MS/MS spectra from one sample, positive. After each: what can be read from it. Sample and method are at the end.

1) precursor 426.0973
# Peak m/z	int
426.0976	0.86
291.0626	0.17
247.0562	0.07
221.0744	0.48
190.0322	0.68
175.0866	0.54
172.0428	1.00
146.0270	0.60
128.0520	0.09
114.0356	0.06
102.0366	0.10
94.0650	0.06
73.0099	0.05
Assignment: Ion C18H24N3O3S3+, likely [M+H]+ of C18H23N3O3S3; structure open. tR 8.4 min.
Ranked candidates for C18H23N3O3S3 [M+H]+: CN1C(C(=O)O)CSC1C1CSC(C2CSC(c3ccccc3O)=N2)N1C (in silico): 0.15 | something else: 0.85
Assigned peaks: m/z 426.0976 precursor | m/z 221.0744 C11H13N2OS+ | m/z 190.0322 C10H8NOS+ | m/z 175.0866 C10H11N2O+ | m/z 172.0428 C7H10NO2S+ | m/z 146.0270 C5H8NO2S+ | m/z 128.0520 C6H10NS+ | m/z 102.0366 C4H8NS+ | m/z 94.0650 C6H8N+ | m/z 73.0099 C3H5S+

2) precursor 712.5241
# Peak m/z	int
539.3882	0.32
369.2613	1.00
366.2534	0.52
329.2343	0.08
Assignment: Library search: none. Tentative formulas, best first: C40H75NO7P+ 0.28. tR 12.8 min.

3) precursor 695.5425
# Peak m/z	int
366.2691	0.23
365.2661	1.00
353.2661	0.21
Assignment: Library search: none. No confident formula. tR 14.5 min.

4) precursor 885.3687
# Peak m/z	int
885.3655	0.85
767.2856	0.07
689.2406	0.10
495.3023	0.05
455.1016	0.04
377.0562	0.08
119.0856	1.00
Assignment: Tentative composition C53H59O8P2+. tR 18.0 min.
Ranked candidates for C53H58O8P2 [M+H]+: CC(C)(c1ccccc1)c1ccc(OP2(=O)OCC3(CO2)COP(=O)(Oc2ccc(C(C)(C)c4ccccc4)cc2C(C)(C)c2ccccc2)OC3)c(C(C)(C)c2ccccc2)c1: 0.50 | something else: 0.50
Assigned peaks: m/z 885.3655 precursor | m/z 119.0856 C9H11+

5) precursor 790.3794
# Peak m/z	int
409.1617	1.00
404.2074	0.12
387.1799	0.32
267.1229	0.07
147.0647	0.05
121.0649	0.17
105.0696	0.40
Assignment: Ion C44H56NO12+, likely [2M+NH4]+ of C22H26O6; structure open. Another ion of the same compound would help confirm this. tR 9.2 min.
Assigned peaks: m/z 404.2074 C22H30NO6+ | m/z 387.1799 C22H27O6+ | m/z 267.1229 C14H19O5+ | m/z 147.0647 C6H11O4+ | m/z 121.0649 C8H9O+ | m/z 105.0696 C8H9+

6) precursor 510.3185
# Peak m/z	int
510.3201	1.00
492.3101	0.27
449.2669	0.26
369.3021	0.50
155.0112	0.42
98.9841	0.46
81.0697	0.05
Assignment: Ion C24H49NO8P+, likely [M+H]+ of C24H48NO8P; structure open. Class: Glycerophospholipids. tR 11.7 min.
Assigned peaks: m/z 510.3201 precursor | m/z 492.3101 C24H47NO7P+ (loss of H2O) | m/z 449.2669 C22H42O7P+ (loss of C2H7NO) | m/z 369.3021 C22H41O4+ (loss of C2H8NO4P) | m/z 98.9841 H4O4P+ | m/z 81.0697 C6H9+

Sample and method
Source: Burkholderia cenocepacia
Mass spectrometer: impact II
Study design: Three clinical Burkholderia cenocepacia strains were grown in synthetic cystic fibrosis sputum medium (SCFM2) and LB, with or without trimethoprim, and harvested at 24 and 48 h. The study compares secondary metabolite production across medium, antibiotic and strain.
Sample: strain: J2315; medium: SCFM2; time: 48 h; extract: ethyl acetate liquid-liquid; dose: 30 uM
Data set: Burkholderia trimethoprim SCFM2vsLB
